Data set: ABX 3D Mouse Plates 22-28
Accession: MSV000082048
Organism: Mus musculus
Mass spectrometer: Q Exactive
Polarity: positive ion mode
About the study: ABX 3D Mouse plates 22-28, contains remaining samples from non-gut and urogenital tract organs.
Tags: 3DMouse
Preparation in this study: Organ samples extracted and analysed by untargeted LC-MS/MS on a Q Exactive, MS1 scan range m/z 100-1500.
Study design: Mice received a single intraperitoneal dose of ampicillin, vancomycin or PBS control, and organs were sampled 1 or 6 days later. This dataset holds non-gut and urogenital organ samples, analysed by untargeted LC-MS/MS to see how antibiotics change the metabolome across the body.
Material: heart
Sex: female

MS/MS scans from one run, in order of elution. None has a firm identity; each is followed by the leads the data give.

MsmsSpectrum(Id=1, SelectedIonMz=554.3087, ChargeState="1+", RetentionTimeS=381, peaks=[(57.034, 71, "C3H5O+"), (57.070, 193, "C4H9+"), (67.055, 65, "C5H7+"), (69.070, 53, "C5H9+"), (71.086, 209, "C5H11+"), (81.070, 130, "C6H9+"), (83.086, 103, "C6H11+"), (85.101, 149, "C6H13+"), (95.086, 211, "C7H11+"), (97.101, 65, "C7H13+"), (101.023, 260, "C4H5O3+"), (109.101, 111, "C8H13+"), (123.117, 44, "C9H15+"), (142.027, 572, "C2H9NO4P+"), (175.060, 306, "C7H11O5+"), (239.237, 65, "C16H31O+"), (282.278, 58), (313.273, 461, "C19H37O3+"), (314.277, 47), (413.290, 999, "C23H41O6+ (loss of C2H8NO4P)"), (414.294, 129)])
Assignment: Probably PE 20:1;O2, C25H48NO10P, as [M+H]+.

MsmsSpectrum(Id=2, SelectedIonMz=195.1379, ChargeState="1+", RetentionTimeS=381, peaks=[(67.055, 508, "C5H7+ (loss of C7H12O2)"), (71.952, 158), (72.938, 142), (79.054, 116, "C6H7+ (loss of C6H12O2)"), (81.070, 661, "C6H9+ (loss of C6H10O2)"), (93.070, 367, "C7H9+ (loss of C5H10O2)"), (95.086, 305, "C7H11+ (loss of C5H8O2)"), (97.065, 120, "C6H9O+ (loss of C6H10O)"), (107.086, 182, "C8H11+ (loss of C4H8O2)"), (112.967, 171), (113.964, 999), (121.101, 95, "C9H13+ (loss of C3H6O2)"), (130.967, 218), (131.974, 368), (133.101, 99, "C10H13+ (loss of C2H6O2)"), (135.044, 329), (135.117, 506, "C10H15+ (loss of C2H4O2)"), (148.977, 361), (149.133, 135, "C11H17+ (loss of CH2O2)"), (159.117, 189, "C12H15+ (loss of 2 H2O)"), (177.128, 162, "C12H17O+ (loss of H2O)"), (195.138, 140, "C12H19O2+ precursor")])
Assignment: Ion C12H19O2+, likely [M+H]+ of C12H18O2; structure open. Class: Lactones.

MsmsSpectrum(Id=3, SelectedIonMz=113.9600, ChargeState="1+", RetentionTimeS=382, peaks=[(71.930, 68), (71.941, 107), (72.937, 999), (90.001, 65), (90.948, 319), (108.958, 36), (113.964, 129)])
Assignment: Reads as inorganic or metal-containing ion.

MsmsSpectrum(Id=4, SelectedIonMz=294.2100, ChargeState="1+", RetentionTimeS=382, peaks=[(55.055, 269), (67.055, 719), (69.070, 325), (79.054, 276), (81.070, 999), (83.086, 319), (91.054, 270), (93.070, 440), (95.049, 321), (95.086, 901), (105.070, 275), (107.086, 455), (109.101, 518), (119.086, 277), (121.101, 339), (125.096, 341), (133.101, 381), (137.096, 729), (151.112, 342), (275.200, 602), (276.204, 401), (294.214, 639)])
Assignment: Low-mass fragments fit 93.070 C7H9+, 91.054 C7H7+, 83.086 C6H11+, 81.070 C6H9+, 79.054 C6H7+, 69.070 C5H9+, 67.055 C5H7+, 55.055 C4H7+. Often a marker: 91.054 (benzyl or tropylium); isomers are possible. Candidate ion formulas, none certain: C14H32NO3S+ (score 0.17, explains 89%).

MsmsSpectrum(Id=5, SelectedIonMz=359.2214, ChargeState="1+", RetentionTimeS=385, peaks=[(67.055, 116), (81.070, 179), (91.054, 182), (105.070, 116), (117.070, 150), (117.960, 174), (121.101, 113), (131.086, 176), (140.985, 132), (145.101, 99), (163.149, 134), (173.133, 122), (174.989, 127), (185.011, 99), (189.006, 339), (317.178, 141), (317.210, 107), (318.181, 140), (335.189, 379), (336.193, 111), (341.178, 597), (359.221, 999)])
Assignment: Ion formula probably C22H31O4+.

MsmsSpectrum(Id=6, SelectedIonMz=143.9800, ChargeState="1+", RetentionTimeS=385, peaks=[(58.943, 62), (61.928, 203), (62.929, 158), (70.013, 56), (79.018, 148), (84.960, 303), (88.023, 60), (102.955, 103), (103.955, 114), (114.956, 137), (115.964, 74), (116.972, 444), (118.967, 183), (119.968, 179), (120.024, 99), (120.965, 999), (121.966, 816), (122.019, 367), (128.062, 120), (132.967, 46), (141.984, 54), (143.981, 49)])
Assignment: Reads as inorganic or metal-containing ion.

MsmsSpectrum(Id=7, SelectedIonMz=263.2368, ChargeState="1+", RetentionTimeS=386, peaks=[(57.070, 134, "C4H9+"), (67.055, 340, "C5H7+ (loss of C13H24O)"), (69.070, 154, "C5H9+ (loss of C13H22O)"), (71.086, 125, "C5H11+ (loss of C13H20O)"), (79.055, 166, "C6H7+ (loss of C12H24O)"), (81.070, 765, "C6H9+ (loss of C12H22O)"), (83.086, 169, "C6H11+ (loss of C12H20O)"), (91.054, 118, "C7H7+ (loss of C11H24O)"), (93.070, 280, "C7H9+ (loss of C11H22O)"), (95.086, 652, "C7H11+ (loss of C11H20O)"), (107.086, 235, "C8H11+ (loss of C10H20O)"), (109.101, 379, "C8H13+ (loss of C10H18O)"), (119.086, 201, "C9H11+ (loss of C9H20O)"), (121.101, 329, "C9H13+ (loss of C9H18O)"), (123.117, 193, "C9H15+ (loss of C9H16O)"), (133.102, 244, "C10H13+ (loss of C8H18O)"), (135.117, 211, "C10H15+ (loss of C8H16O)"), (147.117, 213, "C11H15+ (loss of C7H16O)"), (149.133, 180, "C11H17+ (loss of C7H14O)"), (161.133, 180, "C12H17+ (loss of C6H14O)"), (245.227, 388, "C18H29+ (loss of H2O)"), (263.237, 999, "C18H31O+ precursor")])
Assignment: The ion is C18H31O+. Class: Fatty Acyls.

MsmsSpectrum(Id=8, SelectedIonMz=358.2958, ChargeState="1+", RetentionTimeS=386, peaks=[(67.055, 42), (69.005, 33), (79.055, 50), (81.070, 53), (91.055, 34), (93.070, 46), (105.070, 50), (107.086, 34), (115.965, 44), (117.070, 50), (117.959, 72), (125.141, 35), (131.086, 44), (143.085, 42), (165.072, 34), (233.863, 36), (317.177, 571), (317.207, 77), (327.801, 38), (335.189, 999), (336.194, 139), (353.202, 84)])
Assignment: The ion is C20H40NO4+. This scan alone may not settle the call. Some main peaks are unassigned, so the spectrum may be mixed.

MsmsSpectrum(Id=9, SelectedIonMz=227.1643, ChargeState="1+", RetentionTimeS=387, peaks=[(67.055, 573, "C5H7+ (loss of C8H16O3)"), (69.070, 143, "C5H9+ (loss of C8H14O3)"), (71.049, 999, "C4H7O+ (loss of C9H16O2)"), (79.055, 174, "C6H7+ (loss of C7H16O3)"), (81.070, 852, "C6H9+ (loss of C7H14O3)"), (83.086, 134, "C6H11+ (loss of C7H12O3)"), (85.065, 117, "C5H9O+ (loss of C8H14O2)"), (91.054, 123, "C7H7+ (loss of C6H16O3)"), (93.070, 514, "C7H9+ (loss of C6H14O3)"), (95.086, 319, "C7H11+ (loss of C6H12O3)"), (97.065, 155, "C6H9O+ (loss of C7H14O2)"), (107.086, 282, "C8H11+ (loss of C5H12O3)"), (111.080, 101, "C7H11O+ (loss of C6H12O2)"), (117.070, 93, "C9H9+ (loss of C4H14O3)"), (121.101, 160, "C9H13+ (loss of C4H10O3)"), (131.085, 142, "C10H11+ (loss of C3H12O3)"), (133.101, 148, "C10H13+ (loss of C3H10O3)"), (135.117, 309, "C10H15+ (loss of C3H8O3)"), (149.133, 504, "C11H17+ (loss of C2H6O3)"), (159.117, 343, "C12H15+ (loss of CH8O3)"), (177.128, 185, "C12H17O+ (loss of CH6O2)"), (195.138, 166, "C12H19O2+ (loss of CH4O)")])
Assignment: Ion C13H23O3+, likely [M+H]+ of C13H22O3; structure open. Class: Fatty Acyls.

MsmsSpectrum(Id=10, SelectedIonMz=389.2304, ChargeState="1+", RetentionTimeS=387, peaks=[(74.915, 18), (81.070, 24, "C6H9+"), (90.948, 24), (159.084, 25), (261.146, 527, "C14H22NaO3+ (loss of C7H12O2)"), (279.725, 24), (348.150, 36), (349.148, 33), (349.236, 46), (389.230, 999, "C21H34NaO5+ precursor")])
Assignment: Ion formula probably C21H34NaO5+.

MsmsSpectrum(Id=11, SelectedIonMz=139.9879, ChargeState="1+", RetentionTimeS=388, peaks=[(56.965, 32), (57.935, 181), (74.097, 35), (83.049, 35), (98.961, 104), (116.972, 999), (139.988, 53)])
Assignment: Reads as inorganic or metal-containing ion. This scan alone may not settle the call.

MsmsSpectrum(Id=12, SelectedIonMz=353.2687, ChargeState="1+", RetentionTimeS=388, peaks=[(55.018, 271, "C3H3O+"), (55.055, 165, "C4H7+"), (57.034, 143, "C3H5O+"), (67.055, 394, "C5H7+"), (69.070, 832, "C5H9+"), (79.054, 215, "C6H7+"), (81.070, 538, "C6H9+"), (83.086, 475, "C6H11+"), (93.070, 415, "C7H9+"), (95.086, 535, "C7H11+"), (107.086, 370, "C8H11+"), (109.101, 369, "C8H13+"), (121.101, 410, "C9H13+"), (123.117, 158, "C9H15+"), (135.117, 456, "C10H15+"), (149.133, 151, "C11H17+"), (153.127, 999, "C10H17O+"), (233.227, 188, "C17H29+ (loss of C4H8O4)"), (243.211, 144, "C18H27+ (loss of C3H10O4)"), (261.221, 168, "C18H29O+ (loss of C3H8O3)"), (279.232, 360, "C18H31O2+ (loss of C3H6O2)"), (353.269, 493, "C21H37O4+ precursor")])
Assignment: A weak lead: MG 18:2;O, C21H38O5, [M+H-H2O]+.

MsmsSpectrum(Id=13, SelectedIonMz=538.3138, ChargeState="1+", RetentionTimeS=391, peaks=[(57.034, 43, "C3H5O+"), (84.081, 103, "C5H10N+"), (101.023, 186, "C4H5O3+"), (175.060, 270, "C7H11O5+"), (255.027, 35), (266.284, 817, "C18H36N+"), (267.288, 91), (364.262, 999, "C18H39NO4P+ (loss of C7H10O5)"), (365.265, 88)])
Assignment: A weak lead: PE O-20:2;O2, C25H48NO9P, [M+H]+.

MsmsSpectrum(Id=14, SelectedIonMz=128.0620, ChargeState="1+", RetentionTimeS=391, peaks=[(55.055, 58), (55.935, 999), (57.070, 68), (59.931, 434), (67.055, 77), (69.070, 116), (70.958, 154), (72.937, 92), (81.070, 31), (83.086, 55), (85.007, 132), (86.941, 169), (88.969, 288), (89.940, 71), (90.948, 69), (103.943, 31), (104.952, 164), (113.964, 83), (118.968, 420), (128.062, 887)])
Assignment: Reads as inorganic or metal-containing ion. This scan alone may not settle the call.

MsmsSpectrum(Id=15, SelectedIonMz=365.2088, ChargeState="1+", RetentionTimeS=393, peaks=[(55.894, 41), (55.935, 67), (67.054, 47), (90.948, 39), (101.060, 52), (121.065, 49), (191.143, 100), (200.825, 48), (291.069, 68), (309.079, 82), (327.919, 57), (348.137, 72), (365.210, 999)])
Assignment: Ion formula probably C22H30NaO3+. This scan alone may not settle the call.

MsmsSpectrum(Id=16, SelectedIonMz=159.1169, ChargeState="1+", RetentionTimeS=395, peaks=[(55.935, 25), (67.055, 21, "C5H7+ (loss of C7H8)"), (76.933, 120), (79.054, 35, "C6H7+ (loss of C6H8)"), (81.070, 43, "C6H9+ (loss of C6H6)"), (91.054, 71, "C7H7+ (loss of C5H8)"), (93.070, 15, "C7H9+ (loss of C5H6)"), (94.944, 37), (105.070, 80, "C8H9+ (loss of C4H6)"), (117.070, 302, "C9H9+ (loss of C3H6)"), (117.960, 381), (118.072, 12), (128.951, 30), (129.070, 12), (131.086, 363, "C10H11+ (loss of C2H4)"), (132.089, 14), (135.946, 14), (135.970, 67), (144.094, 19), (157.102, 20), (159.117, 999, "C12H15+ precursor")])
Assignment: The ion is C12H15+.

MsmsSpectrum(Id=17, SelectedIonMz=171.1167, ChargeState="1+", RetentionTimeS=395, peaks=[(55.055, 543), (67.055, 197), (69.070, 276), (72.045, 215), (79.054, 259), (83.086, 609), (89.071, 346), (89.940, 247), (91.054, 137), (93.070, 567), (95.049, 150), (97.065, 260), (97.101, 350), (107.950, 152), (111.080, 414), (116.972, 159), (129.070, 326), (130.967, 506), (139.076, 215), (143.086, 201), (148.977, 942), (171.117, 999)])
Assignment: Ion formula probably C13H15+. May be an in-source fragment.

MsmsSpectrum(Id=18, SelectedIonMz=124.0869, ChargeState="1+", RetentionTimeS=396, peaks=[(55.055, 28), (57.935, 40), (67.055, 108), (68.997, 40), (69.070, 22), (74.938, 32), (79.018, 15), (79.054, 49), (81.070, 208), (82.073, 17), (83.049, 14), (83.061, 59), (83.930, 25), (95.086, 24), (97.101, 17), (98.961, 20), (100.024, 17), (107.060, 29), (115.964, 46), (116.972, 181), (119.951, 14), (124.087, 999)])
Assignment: Ion C6H10N3+, likely [M+H]+ of C6H9N3; structure open.

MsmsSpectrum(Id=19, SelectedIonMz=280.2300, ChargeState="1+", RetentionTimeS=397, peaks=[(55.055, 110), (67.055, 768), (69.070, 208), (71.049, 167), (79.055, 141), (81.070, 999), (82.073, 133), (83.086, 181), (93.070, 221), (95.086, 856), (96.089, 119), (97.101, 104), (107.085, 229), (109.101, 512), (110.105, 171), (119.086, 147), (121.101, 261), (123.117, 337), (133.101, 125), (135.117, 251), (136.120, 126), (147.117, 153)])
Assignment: Low-mass fragments fit 79.055 C6H7+, 71.049 C4H7O+, 69.070 C5H9+, 67.055 C5H7+, 55.055 C4H7+.

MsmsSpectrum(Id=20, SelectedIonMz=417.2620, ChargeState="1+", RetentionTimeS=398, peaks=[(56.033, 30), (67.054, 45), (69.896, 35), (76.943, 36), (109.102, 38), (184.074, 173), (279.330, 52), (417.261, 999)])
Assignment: Low-mass fragments fit 109.102 C8H13+, 67.054 C5H7+.

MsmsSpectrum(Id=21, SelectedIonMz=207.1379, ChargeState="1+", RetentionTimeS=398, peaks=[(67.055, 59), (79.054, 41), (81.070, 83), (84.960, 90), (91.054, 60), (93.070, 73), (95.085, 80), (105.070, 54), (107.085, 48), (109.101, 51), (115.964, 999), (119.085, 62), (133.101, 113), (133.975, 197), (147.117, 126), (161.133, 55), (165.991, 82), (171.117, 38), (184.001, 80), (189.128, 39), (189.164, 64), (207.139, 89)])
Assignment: Ion formula probably C13H19O2+. Some main peaks are unassigned, so the spectrum may be mixed.

MsmsSpectrum(Id=22, SelectedIonMz=167.1432, ChargeState="1+", RetentionTimeS=399, peaks=[(55.055, 103, "C4H7+ (loss of C7H12O)"), (67.055, 140, "C5H7+ (loss of C6H12O)"), (69.070, 328, "C5H9+ (loss of C6H10O)"), (79.054, 74, "C6H7+ (loss of C5H12O)"), (81.070, 251, "C6H9+ (loss of C5H10O)"), (83.086, 411, "C6H11+ (loss of C5H8O)"), (84.960, 999), (93.070, 234, "C7H9+ (loss of C4H10O)"), (95.086, 76, "C7H11+ (loss of C4H8O)"), (97.065, 119, "C6H9O+ (loss of C5H10)"), (102.948, 75), (102.970, 135), (107.086, 216, "C8H11+ (loss of C3H8O)"), (111.080, 116, "C7H11O+ (loss of C4H8)"), (117.960, 415), (118.967, 101), (121.101, 87, "C9H13+ (loss of C2H6O)"), (125.964, 158), (135.970, 80), (143.966, 76), (149.133, 520, "C11H17+ (loss of H2O)"), (167.143, 737, "C11H19O+ precursor")])
Assignment: The ion is C11H19O+.
